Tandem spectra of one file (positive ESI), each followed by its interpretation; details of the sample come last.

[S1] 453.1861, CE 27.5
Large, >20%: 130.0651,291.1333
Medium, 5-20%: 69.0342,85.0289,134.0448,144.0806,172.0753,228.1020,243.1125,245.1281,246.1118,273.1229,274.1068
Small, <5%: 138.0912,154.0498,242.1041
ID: Best ion formula, uncertain: C21H29N2O9+.
Peak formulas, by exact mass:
69.0342: C4H5O+
85.0289: C4H5O2+
130.0651: C9H8N+
134.0448: C4H8NO4+
138.0912: C8H12NO+
144.0806: C10H10N+
154.0498: C7H8NO3+
172.0753: C11H10NO+
228.1020: C14H14NO2+
243.1125: C14H15N2O2+
245.1281: C14H17N2O2+
246.1118: C14H16NO3+
273.1229: C15H17N2O3+ (C6H12O6 lost)
274.1068: C15H16NO4+ (C6H13NO5 lost)
291.1333: C15H19N2O4+ (C6H10O5 lost)

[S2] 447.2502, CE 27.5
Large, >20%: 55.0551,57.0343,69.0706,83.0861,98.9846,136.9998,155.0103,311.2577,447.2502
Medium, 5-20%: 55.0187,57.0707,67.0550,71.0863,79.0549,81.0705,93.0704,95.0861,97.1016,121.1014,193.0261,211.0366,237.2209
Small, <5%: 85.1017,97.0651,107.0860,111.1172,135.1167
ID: By mass alone: 135.1167 C10H15+, 121.1014 C9H13+, 111.1172 C8H15+, 107.0860 C8H11+, 97.1016 C7H13+, 95.0861 C7H11+, 93.0704 C7H9+. Ranked ion formulas (unconfirmed): C22H40O7P+ 0.27.

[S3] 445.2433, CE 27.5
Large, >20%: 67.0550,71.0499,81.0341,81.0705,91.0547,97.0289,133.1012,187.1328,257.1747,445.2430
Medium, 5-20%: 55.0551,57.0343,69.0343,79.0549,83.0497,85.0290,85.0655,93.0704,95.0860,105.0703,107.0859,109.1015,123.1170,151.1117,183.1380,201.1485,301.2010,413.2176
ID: By mass alone: 151.1117 C10H15O+, 133.1012 C10H13+, 123.1170 C9H15+, 109.1015 C8H13+, 107.0859 C8H11+, 105.0703 C8H9+, 97.0289 C5H5O2+, 95.0860 C7H11+, 93.0704 C7H9+, 91.0547 C7H7+, 85.0290 C4H5O2+, 83.0497 C5H7O+. Possible markers: 91.0547 (benzyl or tropylium).

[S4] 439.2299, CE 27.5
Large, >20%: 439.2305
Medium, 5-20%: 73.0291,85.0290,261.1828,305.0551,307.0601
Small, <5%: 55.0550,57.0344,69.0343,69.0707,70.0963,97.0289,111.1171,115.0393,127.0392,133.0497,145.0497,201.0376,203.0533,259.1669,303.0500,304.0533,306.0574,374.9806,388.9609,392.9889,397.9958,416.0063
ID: Best ion formula, uncertain: C21H36NaO8+.
Peak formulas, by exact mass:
55.0550: C4H7+
57.0344: C3H5O+
69.0343: C4H5O+
69.0707: C5H9+
73.0291: C3H5O2+
85.0290: C4H5O2+
97.0289: C5H5O2+
111.1171: C8H15+
115.0393: C5H7O3+
127.0392: C6H7O3+
133.0497: C5H9O4+
145.0497: C6H9O4+
201.0376: C6H10NaO6+
203.0533: C6H12NaO6+
259.1669: C15H24NaO2+ (C6H12O6 lost)
261.1828: C15H26NaO2+ (C6H10O6 lost)
439.2305: C21H36NaO8+ (precursor)

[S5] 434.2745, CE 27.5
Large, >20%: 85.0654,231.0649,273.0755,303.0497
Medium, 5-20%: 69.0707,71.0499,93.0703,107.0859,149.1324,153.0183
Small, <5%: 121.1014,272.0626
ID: Best ion formula, uncertain: C21H40NO8+. This spectrum alone may not be enough to confirm it. Much of the strong signal is not assigned to this ion.

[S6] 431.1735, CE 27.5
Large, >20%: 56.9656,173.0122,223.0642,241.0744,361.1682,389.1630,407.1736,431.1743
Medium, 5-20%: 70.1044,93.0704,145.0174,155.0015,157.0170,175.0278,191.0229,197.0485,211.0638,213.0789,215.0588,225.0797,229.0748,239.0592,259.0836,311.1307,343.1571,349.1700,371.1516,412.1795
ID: Neutral losses: C2H2O to 389.1630, C2H4O2 to 371.1516. By mass alone: 93.0704 C7H9+.

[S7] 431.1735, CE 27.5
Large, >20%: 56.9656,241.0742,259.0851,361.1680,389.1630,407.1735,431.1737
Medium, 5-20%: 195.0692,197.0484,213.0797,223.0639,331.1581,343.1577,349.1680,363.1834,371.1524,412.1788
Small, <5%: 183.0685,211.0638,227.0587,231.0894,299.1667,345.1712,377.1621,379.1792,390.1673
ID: Neutral losses: C2H2O to 389.1630, C2H4O2 to 371.1524.

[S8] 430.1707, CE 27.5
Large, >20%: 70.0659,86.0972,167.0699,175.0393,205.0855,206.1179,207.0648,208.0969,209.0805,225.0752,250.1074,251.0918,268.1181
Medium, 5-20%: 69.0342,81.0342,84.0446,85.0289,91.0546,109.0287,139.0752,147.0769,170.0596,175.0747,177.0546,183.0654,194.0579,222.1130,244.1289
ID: Best ion formula, uncertain: C19H28NO10+.
Peak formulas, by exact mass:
69.0342: C4H5O+
70.0659: C4H8N+
81.0342: C5H5O+
84.0446: C4H6NO+
85.0289: C4H5O2+
86.0972: C5H12N+
91.0546: C7H7+
109.0287: C6H5O2+
139.0752: C8H11O2+
167.0699: C9H11O3+
170.0596: C11H8NO+
175.0393: C10H7O3+
175.0747: C11H11O2+
177.0546: C10H9O3+
183.0654: C9H11O4+
194.0579: C10H10O4+•
205.0855: C12H13O3+
206.1179: C12H16NO2+
207.0648: C11H11O4+
208.0969: C11H14NO3+
209.0805: C11H13O4+
222.1130: C12H16NO3+
225.0752: C11H13O5+
250.1074: C13H16NO4+ (C6H12O6 lost)
251.0918: C13H15O5+ (C6H13NO5 lost)
268.1181: C13H18NO5+ (C6H10O5 lost)

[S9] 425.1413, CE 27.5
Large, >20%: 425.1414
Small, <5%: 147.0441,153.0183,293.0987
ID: Likely formula C18H26O10 ([M+Na]+, ion C18H26NaO10+).
Peak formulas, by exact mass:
147.0441: C9H7O2+
153.0183: C7H5O4+
293.0987: C13H18NaO6+ (C5H8O4 lost)
425.1414: C18H26NaO10+ (precursor)

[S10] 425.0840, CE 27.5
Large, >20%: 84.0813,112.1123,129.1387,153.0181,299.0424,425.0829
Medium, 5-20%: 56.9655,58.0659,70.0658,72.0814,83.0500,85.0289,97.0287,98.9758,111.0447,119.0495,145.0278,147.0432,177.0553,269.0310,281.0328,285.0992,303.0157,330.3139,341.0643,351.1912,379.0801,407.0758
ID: By mass alone: 129.1387 C7H17N2+, 112.1123 C7H14N+, 97.0287 C5H5O2+, 85.0289 C4H5O2+, 84.0813 C5H10N+. Possible markers: 84.0813 (lysine or pipecolate immonium).

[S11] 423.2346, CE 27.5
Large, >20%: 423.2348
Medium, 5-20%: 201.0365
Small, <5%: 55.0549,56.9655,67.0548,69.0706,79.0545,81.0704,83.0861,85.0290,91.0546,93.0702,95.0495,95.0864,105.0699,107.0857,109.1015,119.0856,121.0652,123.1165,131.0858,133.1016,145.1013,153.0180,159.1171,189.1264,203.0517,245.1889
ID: Best ion formula, uncertain: C21H36NaO7+.
Peak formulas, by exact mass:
55.0549: C4H7+
67.0548: C5H7+
69.0706: C5H9+
79.0545: C6H7+
81.0704: C6H9+
83.0861: C6H11+
85.0290: C4H5O2+
91.0546: C7H7+
93.0702: C7H9+
95.0495: C6H7O+
95.0864: C7H11+
105.0699: C8H9+
107.0857: C8H11+
109.1015: C8H13+
119.0856: C9H11+
121.0652: C8H9O+
123.1165: C9H15+
131.0858: C10H11+
133.1016: C10H13+
145.1013: C11H13+
153.0180: C7H5O4+
159.1171: C12H15+
189.1264: C13H17O+
201.0365: C6H10NaO6+
203.0517: C6H12NaO6+
423.2348: C21H36NaO7+ (precursor)

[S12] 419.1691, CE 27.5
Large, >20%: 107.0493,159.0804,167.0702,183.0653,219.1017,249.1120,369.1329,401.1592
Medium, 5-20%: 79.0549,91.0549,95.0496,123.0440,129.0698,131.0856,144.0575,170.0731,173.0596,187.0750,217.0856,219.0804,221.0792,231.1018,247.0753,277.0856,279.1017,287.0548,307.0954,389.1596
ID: [M+H]+ of C22H26O8; probably syringaresinol, COc1cc(C2OCC3C(c4cc(OC)c(O)c(OC)c4)OCC23)cc(OC)c1O or a near isomer.
Peak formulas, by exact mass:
79.0549: C6H7+
91.0549: C7H7+
95.0496: C6H7O+
107.0493: C7H7O+
123.0440: C7H7O2+
129.0698: C10H9+
131.0856: C10H11+
144.0575: C10H8O+•
159.0804: C11H11O+
167.0702: C9H11O3+
173.0596: C11H9O2+
183.0653: C9H11O4+
187.0750: C12H11O2+
217.0856: C13H13O3+
219.0804: C16H11O+
219.1017: C13H15O3+
231.1018: C14H15O3+ (C8H12O5 lost)
249.1120: C14H17O4+ (C8H10O4 lost)
287.0548: C15H11O6+ (C7H16O2 lost)
369.1329: C21H21O6+ (CH6O2 lost)
389.1596: C21H25O7+ (CH2O lost)
401.1592: C22H25O7+ (H2O lost)
Possible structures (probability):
syringaresinol, COc1cc(C2OCC3C(c4cc(OC)c(O)c(OC)c4)OCC23)cc(OC)c1O as [M+H]+ 0.49
COc1cc2c(c(OC)c1O)OCC1Cc3cc(OC)c(O)c(OC)c3C2C1CO as [M+H]+ 0.04
COc1cc(C2OC(c3cc(OC)c(O)c(OC)c3)C(CO)C2CO)cc(OC)c1O as [M+H-H2O]+ 0.04
none of these 0.43

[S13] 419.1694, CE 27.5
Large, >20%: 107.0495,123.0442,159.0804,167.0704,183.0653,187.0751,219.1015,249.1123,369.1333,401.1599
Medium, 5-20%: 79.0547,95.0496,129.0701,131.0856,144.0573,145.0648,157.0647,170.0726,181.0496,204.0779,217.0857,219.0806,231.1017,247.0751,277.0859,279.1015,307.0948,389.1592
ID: [M+H]+ of C22H26O8; probably syringaresinol, COc1cc(C2OCC3C(c4cc(OC)c(O)c(OC)c4)OCC23)cc(OC)c1O or a near isomer.
Peak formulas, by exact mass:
79.0547: C6H7+
95.0496: C6H7O+
107.0495: C7H7O+
123.0442: C7H7O2+
129.0701: C10H9+
131.0856: C10H11+
144.0573: C10H8O+•
145.0648: C10H9O+
157.0647: C11H9O+
159.0804: C11H11O+
167.0704: C9H11O3+
181.0496: C9H9O4+
183.0653: C9H11O4+
187.0751: C12H11O2+
204.0779: C12H12O3+•
217.0857: C13H13O3+
219.0806: C16H11O+
219.1015: C13H15O3+
231.1017: C14H15O3+ (C8H12O5 lost)
249.1123: C14H17O4+ (C8H10O4 lost)
369.1333: C21H21O6+ (CH6O2 lost)
389.1592: C21H25O7+ (CH2O lost)
401.1599: C22H25O7+ (H2O lost)
Possible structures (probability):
syringaresinol, COc1cc(C2OCC3C(c4cc(OC)c(O)c(OC)c4)OCC23)cc(OC)c1O as [M+H]+ 0.49
COc1cc2c(c(OC)c1O)OCC1Cc3cc(OC)c(O)c(OC)c3C2C1CO as [M+H]+ 0.04
COc1cc(C2OC(c3cc(OC)c(O)c(OC)c3)C(CO)C2CO)cc(OC)c1O as [M+H-H2O]+ 0.04
none of these 0.43

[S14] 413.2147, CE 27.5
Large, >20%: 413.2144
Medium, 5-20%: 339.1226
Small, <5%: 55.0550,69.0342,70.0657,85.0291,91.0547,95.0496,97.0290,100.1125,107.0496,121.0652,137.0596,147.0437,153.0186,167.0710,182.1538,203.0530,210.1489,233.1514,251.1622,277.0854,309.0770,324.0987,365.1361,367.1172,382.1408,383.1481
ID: Neutral losses: C6H10O5 to 251.1622, C6H12O6 to 233.1514. By mass alone: 121.0652 C8H9O+, 107.0496 C7H7O+, 100.1125 C6H14N+, 97.0290 C5H5O2+, 95.0496 C6H7O+, 91.0547 C7H7+. Possible markers: 91.0547 (benzyl or tropylium).

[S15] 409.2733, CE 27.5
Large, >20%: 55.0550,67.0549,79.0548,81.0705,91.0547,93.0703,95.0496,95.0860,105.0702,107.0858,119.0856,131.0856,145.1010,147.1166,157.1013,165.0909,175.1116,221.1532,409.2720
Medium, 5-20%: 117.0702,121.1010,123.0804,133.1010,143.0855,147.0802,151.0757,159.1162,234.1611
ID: Likely formula C27H36O3 ([M+H]+, ion C27H37O3+).
Peak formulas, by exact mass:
55.0550: C4H7+
67.0549: C5H7+
79.0548: C6H7+
81.0705: C6H9+
91.0547: C7H7+
93.0703: C7H9+
95.0496: C6H7O+
95.0860: C7H11+
105.0702: C8H9+
107.0858: C8H11+
117.0702: C9H9+
119.0856: C9H11+
121.1010: C9H13+
123.0804: C8H11O+
131.0856: C10H11+
133.1010: C10H13+
143.0855: C11H11+
145.1010: C11H13+
147.0802: C10H11O+
147.1166: C11H15+
151.0757: C9H11O2+
157.1013: C12H13+
159.1162: C12H15+
165.0909: C10H13O2+
175.1116: C12H15O+
221.1532: C14H21O2+ (C13H16O lost)
234.1611: C15H22O2+•
409.2720: C27H37O3+ (precursor)
Possible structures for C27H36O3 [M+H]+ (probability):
Apo-10'-violaxanthal, CC(C=CC=O)=CC=CC=C(C)C=CC=C(C)C=CC12OC1(C)CC(O)CC2(C)C 0.23
CC(C=CC=O)=CC=CC=C(C)C=CC=C(C)C1C=C2C(C)(C)CC(O)CC2(C)O1 (in silico) 0.05
CC(=O)CCCC(C)(C)C(=O)C=CC(C)=CC=CC(C)=CC=CC=C(C)C=CC=O 0.03
none of these 0.69
